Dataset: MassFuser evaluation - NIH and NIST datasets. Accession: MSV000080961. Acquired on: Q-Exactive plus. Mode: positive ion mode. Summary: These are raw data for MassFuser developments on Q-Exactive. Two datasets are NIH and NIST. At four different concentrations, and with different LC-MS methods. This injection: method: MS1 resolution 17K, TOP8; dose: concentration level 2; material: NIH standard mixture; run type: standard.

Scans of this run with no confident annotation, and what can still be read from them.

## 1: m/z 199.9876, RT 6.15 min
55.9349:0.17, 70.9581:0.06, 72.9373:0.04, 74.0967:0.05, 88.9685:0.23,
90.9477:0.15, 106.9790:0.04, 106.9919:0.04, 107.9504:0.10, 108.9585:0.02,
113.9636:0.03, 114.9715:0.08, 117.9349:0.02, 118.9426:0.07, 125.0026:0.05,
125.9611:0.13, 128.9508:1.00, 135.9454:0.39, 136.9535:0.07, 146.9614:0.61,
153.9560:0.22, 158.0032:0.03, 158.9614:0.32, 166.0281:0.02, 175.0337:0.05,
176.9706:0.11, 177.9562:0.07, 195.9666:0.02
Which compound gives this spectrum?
Reads as inorganic or metal-containing ion.

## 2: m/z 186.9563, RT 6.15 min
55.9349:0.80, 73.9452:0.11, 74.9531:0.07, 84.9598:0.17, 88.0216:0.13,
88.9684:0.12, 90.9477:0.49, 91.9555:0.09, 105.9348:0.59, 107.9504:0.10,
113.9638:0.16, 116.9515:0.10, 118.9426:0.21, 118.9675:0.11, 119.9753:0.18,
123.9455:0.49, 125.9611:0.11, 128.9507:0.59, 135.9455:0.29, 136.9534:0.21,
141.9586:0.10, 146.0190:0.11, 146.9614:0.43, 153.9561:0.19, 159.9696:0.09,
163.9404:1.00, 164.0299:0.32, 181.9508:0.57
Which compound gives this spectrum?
Reads as inorganic or metal-containing ion.

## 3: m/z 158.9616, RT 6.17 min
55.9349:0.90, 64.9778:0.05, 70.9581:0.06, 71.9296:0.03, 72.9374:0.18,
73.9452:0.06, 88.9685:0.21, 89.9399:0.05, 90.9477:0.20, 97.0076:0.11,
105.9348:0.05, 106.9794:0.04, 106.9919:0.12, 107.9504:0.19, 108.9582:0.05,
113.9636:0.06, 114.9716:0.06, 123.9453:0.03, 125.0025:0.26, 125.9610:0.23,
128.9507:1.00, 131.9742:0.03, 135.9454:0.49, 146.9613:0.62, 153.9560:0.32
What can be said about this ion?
Reads as inorganic or metal-containing ion.

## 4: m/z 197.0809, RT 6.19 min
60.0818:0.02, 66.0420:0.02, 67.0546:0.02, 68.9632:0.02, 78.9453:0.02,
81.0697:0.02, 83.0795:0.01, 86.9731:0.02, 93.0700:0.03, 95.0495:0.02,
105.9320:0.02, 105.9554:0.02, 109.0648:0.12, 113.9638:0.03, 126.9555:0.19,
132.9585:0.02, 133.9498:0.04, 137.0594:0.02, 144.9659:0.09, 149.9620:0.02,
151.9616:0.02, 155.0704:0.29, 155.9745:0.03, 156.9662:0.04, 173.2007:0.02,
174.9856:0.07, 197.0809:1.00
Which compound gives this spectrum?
Neutral losses: C2H2O to 155.0704. Assigned ions: 155.0704 C8H11O3+, 109.0648 C7H9O+. C10H13O4+; most likely C10H12O4 as [M+H]+. No structure assigned.

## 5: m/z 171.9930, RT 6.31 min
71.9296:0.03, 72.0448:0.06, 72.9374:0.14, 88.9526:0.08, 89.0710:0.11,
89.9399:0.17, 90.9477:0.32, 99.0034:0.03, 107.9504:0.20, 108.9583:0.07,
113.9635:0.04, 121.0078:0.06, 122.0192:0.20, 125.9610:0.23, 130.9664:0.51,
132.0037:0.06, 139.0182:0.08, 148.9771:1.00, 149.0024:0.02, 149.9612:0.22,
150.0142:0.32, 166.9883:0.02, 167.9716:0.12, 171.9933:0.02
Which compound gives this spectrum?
Reads as inorganic or metal-containing ion.

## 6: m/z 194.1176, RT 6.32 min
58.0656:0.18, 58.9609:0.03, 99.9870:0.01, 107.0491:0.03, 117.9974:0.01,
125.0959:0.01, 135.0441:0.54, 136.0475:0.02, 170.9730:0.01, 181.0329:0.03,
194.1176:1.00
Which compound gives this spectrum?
Neutral losses: C3H9N to 135.0441. Main product ions: 135.0441 C8H7O2+, 107.0491 C7H7O+, 58.0656 C3H8N+. Tentatively (4-carboxyphenyl)methyl-trimethylazanium, C[N+](C)(C)Cc1ccc(C(=O)O)cc1 (C11H16NO2, [M]+).
Chance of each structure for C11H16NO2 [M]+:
  0.57 (4-carboxyphenyl)methyl-trimethylazanium, C[N+](C)(C)Cc1ccc(C(=O)O)cc1
  0.06 (3-carboxyphenyl)methyl-trimethylazanium, C[N+](C)(C)Cc1cccc(C(=O)O)c1
  0.37 not listed

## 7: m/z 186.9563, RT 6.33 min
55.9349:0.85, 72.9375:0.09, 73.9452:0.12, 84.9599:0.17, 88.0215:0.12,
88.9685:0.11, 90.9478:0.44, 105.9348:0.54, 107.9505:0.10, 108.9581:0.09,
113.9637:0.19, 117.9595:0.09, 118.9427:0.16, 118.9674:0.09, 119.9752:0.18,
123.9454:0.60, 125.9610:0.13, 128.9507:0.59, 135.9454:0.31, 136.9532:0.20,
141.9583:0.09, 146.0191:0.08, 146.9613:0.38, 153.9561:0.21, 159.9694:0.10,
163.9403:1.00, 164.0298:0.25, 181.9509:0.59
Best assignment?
Reads as inorganic or metal-containing ion.

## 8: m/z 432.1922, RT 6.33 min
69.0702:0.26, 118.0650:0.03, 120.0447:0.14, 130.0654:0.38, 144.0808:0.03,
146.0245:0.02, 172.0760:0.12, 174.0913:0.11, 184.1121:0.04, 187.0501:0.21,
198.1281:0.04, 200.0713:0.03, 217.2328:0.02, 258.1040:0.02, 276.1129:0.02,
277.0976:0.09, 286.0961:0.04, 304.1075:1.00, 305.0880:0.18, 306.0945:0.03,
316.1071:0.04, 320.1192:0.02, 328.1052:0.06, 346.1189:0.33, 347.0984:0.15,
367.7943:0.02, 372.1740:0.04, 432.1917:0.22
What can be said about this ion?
Peaks explained: 346.1189 C20H16N3O3+, 304.1075 C18H14N3O2+, 187.0501 C10H7N2O2+, 130.0654 C9H8N+, 120.0447 C7H6NO+, 69.0702 C5H9+. Tentatively Asterrelenin, C=CC(C)(C)C12CC3(O)C(=O)Nc4ccccc4C(=O)N3C1N(C(C)=O)c1ccccc12 (C25H25N3O4, [M+H]+).
Chance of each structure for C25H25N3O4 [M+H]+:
  0.63 Asterrelenin, C=CC(C)(C)C12CC3(O)C(=O)Nc4ccccc4C(=O)N3C1N(C(C)=O)c1ccccc12
  0.03 LL-S490beta, C=CC(C)(C)C12CC3C(=O)Nc4ccccc4C(=O)N3C1N(OC(C)=O)c1ccccc12
  0.34 not listed

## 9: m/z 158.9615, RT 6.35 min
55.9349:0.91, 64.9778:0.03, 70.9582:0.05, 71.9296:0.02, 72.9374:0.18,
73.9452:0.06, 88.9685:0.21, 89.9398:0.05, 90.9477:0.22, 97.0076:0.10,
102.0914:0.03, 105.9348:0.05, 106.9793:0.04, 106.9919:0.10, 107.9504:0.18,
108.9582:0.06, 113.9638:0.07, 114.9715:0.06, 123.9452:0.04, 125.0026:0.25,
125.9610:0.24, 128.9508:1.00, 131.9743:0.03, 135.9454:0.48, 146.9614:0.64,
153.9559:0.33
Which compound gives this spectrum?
Reads as inorganic or metal-containing ion.

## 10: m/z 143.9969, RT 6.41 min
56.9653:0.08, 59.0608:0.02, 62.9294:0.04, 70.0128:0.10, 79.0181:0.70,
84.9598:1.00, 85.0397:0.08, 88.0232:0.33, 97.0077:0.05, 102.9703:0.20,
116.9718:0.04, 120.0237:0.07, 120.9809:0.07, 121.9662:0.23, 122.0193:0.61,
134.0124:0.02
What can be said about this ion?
By mass alone: 79.0181 C5H3O+. No confident formula. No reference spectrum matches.

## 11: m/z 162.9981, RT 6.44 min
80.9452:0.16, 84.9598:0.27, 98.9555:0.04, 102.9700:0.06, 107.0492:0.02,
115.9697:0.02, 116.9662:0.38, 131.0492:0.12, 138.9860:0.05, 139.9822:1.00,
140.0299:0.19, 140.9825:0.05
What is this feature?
Reads as inorganic or metal-containing ion.

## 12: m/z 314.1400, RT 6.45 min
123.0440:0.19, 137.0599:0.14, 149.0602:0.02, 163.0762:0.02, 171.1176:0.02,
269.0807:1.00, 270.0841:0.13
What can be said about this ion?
Tentative formulas, best first: C18H20NO4+, score 0.53. The first would be C18H19NO4 as [M+H]+. Assuming C18H20NO4+: fragment formulas: 269.0807 C16H13O4+, 123.0440 C7H7O2+. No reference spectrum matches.

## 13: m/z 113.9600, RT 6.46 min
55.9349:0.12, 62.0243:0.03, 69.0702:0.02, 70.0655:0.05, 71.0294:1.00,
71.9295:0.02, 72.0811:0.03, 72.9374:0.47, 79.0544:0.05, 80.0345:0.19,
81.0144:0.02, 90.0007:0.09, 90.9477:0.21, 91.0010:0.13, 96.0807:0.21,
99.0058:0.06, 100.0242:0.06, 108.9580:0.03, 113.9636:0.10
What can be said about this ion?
No confident formula. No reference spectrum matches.

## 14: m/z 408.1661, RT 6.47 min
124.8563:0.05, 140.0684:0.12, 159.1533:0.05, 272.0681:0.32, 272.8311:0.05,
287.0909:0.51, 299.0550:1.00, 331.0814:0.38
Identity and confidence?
Peaks explained: 331.0814 C17H15O7+, 287.0909 C16H15O5+. C20H26NO8+; most likely C20H22O8 as [M+NH4]+. No structure assigned. Likely class: Benzene and substituted derivatives.
Chance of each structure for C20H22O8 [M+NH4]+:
  0.20 CCCOC(=O)c1c(O)cc(C)cc1Oc1c(OC)cc(O)cc1C(=O)OC (in silico)
  0.80 not listed

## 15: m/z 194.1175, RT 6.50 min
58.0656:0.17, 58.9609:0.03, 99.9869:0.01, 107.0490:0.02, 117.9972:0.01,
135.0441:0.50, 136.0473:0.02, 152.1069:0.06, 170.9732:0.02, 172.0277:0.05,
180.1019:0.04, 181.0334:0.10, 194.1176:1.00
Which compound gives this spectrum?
Neutral losses: C2H2O to 152.1069, C3H9N to 135.0441. Fragment formulas: 180.1019 C10H14NO2+, 152.1069 C9H14NO+, 135.0441 C8H7O2+, 107.0490 C7H7O+, 58.0656 C3H8N+. Tentatively (4-carboxyphenyl)methyl-trimethylazanium, C[N+](C)(C)Cc1ccc(C(=O)O)cc1 (C11H16NO2, [M]+).
Chance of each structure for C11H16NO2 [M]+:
  0.55 (4-carboxyphenyl)methyl-trimethylazanium, C[N+](C)(C)Cc1ccc(C(=O)O)cc1
  0.06 (3-carboxyphenyl)methyl-trimethylazanium, C[N+](C)(C)Cc1cccc(C(=O)O)c1
  0.39 not listed
